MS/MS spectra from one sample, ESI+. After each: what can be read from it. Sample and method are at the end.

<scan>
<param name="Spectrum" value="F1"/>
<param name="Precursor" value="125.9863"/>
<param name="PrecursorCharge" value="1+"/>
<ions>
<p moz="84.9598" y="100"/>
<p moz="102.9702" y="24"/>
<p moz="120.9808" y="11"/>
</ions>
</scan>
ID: Likely calcium adduct ion: CaC3H4NO2+. Estimated probability 0.65. It comes off at 0.3 min.

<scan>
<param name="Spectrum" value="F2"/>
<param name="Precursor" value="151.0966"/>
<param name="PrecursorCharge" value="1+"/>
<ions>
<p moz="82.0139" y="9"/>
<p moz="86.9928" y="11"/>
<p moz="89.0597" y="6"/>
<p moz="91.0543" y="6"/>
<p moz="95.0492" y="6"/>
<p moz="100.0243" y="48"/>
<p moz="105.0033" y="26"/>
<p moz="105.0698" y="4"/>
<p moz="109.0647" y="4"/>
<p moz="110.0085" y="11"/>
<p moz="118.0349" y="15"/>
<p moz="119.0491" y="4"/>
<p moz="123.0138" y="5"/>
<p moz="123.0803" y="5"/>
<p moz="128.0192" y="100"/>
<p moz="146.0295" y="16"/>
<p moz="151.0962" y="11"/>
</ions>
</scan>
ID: The ion is C6H15O4+. Much of the strong signal is not assigned to this ion. It comes off at 0.4 min.

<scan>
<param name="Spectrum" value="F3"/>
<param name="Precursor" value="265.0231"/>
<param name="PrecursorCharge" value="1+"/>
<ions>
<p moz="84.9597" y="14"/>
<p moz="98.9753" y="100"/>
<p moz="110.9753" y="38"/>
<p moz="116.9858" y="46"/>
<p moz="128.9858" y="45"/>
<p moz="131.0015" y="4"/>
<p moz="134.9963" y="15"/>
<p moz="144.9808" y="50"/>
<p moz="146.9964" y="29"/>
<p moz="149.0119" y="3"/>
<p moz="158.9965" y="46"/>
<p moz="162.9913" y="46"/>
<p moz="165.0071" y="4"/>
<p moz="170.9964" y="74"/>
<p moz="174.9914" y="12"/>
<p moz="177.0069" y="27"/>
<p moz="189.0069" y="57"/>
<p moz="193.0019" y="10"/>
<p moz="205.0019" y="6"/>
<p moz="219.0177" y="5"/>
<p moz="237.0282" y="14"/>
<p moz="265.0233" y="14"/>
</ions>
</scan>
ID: Likely calcium adduct ion: CaC7H13O8+. Estimated probability 0.97. It comes off at 0.4 min.

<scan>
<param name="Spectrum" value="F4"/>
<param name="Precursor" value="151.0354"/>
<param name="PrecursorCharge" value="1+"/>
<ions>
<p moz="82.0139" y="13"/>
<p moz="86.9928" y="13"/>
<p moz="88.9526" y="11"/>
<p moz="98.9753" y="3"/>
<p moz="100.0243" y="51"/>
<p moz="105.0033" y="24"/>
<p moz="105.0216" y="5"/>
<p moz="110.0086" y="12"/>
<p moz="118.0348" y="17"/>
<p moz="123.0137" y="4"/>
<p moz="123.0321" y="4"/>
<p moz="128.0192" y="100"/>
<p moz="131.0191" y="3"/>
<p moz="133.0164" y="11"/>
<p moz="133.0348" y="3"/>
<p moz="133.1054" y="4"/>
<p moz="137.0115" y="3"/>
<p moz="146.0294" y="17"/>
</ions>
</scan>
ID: Likely magnesium adduct ion: MgC5H7N2O2+. Estimated probability 0.79. It comes off at 0.4 min.

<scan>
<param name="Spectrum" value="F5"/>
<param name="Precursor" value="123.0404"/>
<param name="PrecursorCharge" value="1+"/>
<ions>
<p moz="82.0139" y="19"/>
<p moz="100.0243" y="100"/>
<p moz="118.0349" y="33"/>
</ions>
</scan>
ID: Likely magnesium adduct ion: MgC4H7N2O+. Estimated probability 0.89. It comes off at 0.3 min.

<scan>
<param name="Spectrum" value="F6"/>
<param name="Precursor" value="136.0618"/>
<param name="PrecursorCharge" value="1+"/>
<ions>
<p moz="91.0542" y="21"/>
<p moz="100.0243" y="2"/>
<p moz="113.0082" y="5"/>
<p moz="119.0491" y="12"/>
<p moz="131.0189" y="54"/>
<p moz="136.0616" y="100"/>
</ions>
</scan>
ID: The ion is C5H6N5+. It comes off at 0.4 min.

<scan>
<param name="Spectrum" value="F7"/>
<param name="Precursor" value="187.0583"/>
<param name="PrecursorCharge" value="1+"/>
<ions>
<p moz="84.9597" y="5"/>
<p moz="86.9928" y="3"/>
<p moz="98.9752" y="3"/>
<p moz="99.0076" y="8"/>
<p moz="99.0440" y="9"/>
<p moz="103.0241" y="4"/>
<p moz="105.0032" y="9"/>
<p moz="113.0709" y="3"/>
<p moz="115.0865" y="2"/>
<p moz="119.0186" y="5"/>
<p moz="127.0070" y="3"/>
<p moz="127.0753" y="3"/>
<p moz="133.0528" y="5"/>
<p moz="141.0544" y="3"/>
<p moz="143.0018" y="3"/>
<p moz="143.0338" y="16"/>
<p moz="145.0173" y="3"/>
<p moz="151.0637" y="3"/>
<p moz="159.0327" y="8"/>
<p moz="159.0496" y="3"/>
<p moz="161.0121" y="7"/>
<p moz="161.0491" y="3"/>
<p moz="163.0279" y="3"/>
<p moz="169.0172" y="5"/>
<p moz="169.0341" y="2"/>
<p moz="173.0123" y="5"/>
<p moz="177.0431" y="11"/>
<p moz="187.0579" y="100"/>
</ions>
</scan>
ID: By mass alone: 143.0338 C6H7O4+, 141.0544 C7H9O3+, 127.0753 C7H11O2+, 113.0709 C5H9N2O+, 99.0440 C5H7O2+, 99.0076 C4H3O3+. It comes off at 0.5 min.

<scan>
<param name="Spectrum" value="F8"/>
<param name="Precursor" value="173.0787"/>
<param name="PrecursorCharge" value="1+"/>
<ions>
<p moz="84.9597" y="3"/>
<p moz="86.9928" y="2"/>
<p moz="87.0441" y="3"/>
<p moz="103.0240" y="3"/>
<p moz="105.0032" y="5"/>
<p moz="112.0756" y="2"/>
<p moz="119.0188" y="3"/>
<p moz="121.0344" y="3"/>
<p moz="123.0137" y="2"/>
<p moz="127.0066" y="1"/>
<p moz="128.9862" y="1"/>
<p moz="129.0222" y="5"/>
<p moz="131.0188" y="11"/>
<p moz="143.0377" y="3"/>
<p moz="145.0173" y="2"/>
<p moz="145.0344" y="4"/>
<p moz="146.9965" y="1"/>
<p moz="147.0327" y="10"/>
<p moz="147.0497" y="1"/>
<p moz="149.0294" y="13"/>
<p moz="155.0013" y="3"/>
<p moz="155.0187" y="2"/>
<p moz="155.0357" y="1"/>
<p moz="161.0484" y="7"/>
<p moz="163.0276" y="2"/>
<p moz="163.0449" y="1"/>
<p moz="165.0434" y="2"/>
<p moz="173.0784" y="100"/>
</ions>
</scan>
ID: The ion is C6H14NaO4+. This ion alone may not settle the call. It comes off at 0.4 min.

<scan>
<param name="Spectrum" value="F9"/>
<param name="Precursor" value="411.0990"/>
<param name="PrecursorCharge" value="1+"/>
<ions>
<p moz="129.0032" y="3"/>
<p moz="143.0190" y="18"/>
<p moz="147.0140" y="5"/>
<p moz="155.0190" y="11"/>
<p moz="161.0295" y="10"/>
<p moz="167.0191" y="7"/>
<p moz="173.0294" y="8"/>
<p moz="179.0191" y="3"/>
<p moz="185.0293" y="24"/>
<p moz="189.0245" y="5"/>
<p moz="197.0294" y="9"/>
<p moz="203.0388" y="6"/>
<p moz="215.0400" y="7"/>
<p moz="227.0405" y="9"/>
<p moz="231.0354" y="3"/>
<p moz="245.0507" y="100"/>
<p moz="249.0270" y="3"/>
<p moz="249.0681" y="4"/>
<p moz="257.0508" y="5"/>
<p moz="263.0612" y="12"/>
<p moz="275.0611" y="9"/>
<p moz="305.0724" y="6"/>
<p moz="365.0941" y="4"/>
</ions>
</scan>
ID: Formula candidates: C12H19N4O12+, score 0.32. It comes off at 0.4 min.

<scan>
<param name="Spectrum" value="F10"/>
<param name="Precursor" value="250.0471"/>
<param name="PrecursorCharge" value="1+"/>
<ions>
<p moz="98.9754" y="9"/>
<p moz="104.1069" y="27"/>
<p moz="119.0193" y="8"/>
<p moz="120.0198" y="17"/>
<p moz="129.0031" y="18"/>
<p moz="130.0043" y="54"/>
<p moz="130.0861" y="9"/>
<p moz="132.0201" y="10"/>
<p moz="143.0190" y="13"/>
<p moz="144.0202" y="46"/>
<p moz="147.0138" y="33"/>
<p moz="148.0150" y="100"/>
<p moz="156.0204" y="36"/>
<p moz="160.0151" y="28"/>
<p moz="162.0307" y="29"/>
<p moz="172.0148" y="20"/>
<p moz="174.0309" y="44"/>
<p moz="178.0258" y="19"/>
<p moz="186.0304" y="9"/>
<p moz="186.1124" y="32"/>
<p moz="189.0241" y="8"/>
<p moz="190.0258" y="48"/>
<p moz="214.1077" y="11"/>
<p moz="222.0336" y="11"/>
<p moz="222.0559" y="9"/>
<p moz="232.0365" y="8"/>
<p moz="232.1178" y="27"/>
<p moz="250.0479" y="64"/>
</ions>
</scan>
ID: Neutral losses: C2H4O2 to 190.0258. By mass alone: 130.0861 C6H12NO2+. It comes off at 0.3 min.

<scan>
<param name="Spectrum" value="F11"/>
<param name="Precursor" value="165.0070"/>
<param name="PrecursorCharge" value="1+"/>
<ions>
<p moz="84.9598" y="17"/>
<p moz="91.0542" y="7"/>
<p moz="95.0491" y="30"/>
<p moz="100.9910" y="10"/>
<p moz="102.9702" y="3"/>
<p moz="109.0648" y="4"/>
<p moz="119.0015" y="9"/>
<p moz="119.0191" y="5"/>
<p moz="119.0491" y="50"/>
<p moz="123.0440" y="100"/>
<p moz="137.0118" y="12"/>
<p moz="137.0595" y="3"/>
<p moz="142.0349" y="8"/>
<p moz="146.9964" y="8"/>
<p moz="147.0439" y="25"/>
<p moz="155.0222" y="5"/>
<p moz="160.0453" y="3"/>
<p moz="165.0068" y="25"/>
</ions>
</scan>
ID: Likely calcium adduct ion: CaC3H9O5+. A better scan would help confirm this. Estimated probability 0.73. It comes off at 0.4 min.

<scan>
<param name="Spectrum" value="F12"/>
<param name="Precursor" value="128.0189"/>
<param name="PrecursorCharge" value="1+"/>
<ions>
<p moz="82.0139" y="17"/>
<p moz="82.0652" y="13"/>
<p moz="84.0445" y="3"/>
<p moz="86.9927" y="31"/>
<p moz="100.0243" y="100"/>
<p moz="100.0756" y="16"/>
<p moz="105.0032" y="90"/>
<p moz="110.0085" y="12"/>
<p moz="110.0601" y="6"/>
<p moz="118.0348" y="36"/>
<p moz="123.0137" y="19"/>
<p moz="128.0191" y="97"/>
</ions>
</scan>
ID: Likely magnesium adduct ion: MgC3H6NO3+. Estimated probability 0.67. It comes off at 0.5 min.

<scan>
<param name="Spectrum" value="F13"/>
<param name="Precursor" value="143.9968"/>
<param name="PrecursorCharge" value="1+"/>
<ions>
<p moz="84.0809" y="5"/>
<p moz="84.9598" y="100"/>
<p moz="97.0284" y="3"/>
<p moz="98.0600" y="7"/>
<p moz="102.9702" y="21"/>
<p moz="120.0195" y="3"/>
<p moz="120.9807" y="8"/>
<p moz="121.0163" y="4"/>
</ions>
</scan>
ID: Reads as inorganic or metal-containing ion. Estimated probability 0.80. It comes off at 0.4 min.

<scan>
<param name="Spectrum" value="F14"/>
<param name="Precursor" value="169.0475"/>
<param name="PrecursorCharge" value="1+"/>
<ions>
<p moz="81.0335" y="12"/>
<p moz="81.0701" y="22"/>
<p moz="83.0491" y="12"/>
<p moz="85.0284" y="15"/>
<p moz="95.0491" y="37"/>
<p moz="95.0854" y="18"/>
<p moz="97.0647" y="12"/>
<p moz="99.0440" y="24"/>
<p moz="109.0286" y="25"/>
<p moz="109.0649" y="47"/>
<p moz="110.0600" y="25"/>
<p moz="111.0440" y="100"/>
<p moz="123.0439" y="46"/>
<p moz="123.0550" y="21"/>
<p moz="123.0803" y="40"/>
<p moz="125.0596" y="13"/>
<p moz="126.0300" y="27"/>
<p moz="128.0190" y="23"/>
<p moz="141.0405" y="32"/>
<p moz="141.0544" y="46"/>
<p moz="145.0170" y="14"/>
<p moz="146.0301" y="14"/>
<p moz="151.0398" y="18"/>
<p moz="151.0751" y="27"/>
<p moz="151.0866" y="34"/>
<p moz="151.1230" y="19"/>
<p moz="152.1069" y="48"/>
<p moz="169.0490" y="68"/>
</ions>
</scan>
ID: The ion is C6H10NaO4+. A better scan would help confirm this. It comes off at 0.5 min.

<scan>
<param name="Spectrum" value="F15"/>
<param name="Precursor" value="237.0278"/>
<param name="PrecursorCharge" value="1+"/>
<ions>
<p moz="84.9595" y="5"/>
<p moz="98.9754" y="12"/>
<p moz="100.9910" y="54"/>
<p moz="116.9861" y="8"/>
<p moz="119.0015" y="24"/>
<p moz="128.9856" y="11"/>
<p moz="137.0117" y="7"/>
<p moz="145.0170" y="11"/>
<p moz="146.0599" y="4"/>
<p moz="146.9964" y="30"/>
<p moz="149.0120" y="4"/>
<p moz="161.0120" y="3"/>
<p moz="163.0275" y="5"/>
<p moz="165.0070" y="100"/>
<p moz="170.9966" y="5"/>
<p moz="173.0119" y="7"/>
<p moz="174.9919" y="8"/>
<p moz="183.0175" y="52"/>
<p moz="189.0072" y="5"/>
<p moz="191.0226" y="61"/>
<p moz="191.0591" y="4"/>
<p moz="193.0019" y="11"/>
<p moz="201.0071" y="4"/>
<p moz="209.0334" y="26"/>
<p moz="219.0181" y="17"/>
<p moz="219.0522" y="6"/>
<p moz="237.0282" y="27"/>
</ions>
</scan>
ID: Likely calcium adduct ion: CaC6H13O7+. Estimated probability 0.91. It comes off at 0.4 min.

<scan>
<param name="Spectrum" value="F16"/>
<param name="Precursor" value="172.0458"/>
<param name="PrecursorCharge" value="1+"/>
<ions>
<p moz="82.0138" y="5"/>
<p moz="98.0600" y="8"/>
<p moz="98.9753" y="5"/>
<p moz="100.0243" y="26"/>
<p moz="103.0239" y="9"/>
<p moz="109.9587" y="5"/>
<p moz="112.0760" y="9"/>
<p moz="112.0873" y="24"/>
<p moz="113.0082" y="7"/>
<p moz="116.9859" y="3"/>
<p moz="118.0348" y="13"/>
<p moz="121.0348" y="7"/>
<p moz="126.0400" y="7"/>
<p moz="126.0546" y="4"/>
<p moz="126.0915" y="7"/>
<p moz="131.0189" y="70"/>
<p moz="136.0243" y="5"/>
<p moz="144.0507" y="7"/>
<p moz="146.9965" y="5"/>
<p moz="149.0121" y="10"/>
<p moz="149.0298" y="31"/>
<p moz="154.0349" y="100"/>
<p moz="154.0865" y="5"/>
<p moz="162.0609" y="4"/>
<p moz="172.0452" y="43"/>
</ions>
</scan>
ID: Neutral losses: H2O to 154.0349. It comes off at 0.4 min.

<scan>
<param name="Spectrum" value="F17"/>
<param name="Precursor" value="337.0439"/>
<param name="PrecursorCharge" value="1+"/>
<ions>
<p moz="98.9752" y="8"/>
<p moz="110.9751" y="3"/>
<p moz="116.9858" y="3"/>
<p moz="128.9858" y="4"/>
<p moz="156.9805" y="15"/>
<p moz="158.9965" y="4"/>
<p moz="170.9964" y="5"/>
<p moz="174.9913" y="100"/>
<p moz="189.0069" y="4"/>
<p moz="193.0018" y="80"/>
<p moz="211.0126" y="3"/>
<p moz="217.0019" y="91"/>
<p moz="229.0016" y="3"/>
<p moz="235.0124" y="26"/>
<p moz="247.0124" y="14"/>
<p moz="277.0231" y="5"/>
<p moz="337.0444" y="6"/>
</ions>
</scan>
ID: Reads as metal adduct ion. Estimated probability 0.84. It comes off at 0.4 min.

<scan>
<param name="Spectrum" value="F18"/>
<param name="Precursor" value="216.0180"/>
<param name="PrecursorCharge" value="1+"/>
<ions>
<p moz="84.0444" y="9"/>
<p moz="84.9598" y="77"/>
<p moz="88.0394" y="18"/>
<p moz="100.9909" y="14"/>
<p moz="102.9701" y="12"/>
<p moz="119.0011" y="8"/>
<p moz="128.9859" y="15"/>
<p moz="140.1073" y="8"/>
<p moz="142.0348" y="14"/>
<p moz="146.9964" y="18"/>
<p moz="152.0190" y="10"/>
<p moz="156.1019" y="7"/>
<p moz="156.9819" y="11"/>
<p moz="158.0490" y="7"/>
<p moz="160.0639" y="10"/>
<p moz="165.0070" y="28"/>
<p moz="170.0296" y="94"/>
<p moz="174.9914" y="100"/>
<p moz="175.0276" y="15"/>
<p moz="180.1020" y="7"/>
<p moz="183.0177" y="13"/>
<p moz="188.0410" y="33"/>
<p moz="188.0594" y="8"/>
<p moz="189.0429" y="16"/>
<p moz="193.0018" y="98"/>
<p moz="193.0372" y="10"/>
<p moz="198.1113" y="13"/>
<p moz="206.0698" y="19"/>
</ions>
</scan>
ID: Likely calcium adduct ion: CaC6H10NO5+. Estimated probability 0.73. It comes off at 0.4 min.

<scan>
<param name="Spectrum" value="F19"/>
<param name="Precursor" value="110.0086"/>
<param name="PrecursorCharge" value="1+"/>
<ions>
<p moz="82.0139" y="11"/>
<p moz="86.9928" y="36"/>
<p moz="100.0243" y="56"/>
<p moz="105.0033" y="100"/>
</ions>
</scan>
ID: Likely magnesium adduct ion: MgC3H4NO2+. Estimated probability 0.96. It comes off at 0.3 min.

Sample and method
Study organism: Homo sapiens
MS platform: Q Exactive
Study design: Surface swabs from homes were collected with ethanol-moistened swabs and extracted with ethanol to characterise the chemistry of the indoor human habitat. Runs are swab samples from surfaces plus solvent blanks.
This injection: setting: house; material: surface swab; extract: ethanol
Study: Homechem LCMS data
